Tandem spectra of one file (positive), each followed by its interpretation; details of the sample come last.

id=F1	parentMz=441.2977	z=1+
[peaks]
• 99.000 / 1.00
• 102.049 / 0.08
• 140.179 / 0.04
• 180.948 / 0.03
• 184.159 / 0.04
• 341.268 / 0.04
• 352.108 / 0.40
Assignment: Tentative composition C26H42NaO4+. This ion alone may not settle the call. Some main peaks are unassigned, so the spectrum may be mixed. It comes off at 4.6 min.

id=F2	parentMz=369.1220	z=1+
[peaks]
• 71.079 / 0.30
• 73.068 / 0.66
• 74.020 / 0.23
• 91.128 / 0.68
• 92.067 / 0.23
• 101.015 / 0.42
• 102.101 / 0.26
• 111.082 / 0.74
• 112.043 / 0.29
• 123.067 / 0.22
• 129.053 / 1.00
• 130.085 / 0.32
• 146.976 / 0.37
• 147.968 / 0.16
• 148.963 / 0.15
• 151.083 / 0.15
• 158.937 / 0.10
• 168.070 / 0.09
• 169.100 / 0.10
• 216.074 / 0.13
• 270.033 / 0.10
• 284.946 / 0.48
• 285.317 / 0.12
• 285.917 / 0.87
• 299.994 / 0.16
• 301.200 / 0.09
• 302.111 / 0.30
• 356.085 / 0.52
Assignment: Not annotated. It comes off at 4.6 min.

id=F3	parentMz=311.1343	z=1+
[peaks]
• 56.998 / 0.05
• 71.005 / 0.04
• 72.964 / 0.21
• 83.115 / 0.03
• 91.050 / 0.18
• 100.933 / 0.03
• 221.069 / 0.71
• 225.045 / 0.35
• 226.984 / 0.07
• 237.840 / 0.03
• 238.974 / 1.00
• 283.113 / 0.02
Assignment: Likely siloxane background ion. A better scan would help confirm this. It comes off at 4.6 min.

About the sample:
Sample origin: Homo sapiens
Mass spectrometer: Orbitrap Eclipse
Preparation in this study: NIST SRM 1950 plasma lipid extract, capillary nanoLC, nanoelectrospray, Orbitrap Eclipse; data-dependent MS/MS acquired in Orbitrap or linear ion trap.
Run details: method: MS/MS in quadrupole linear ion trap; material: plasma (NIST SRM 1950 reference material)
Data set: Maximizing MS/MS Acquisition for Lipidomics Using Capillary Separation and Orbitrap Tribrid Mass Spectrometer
Keywords: lipidomics, nanoLC, tribrid instrument
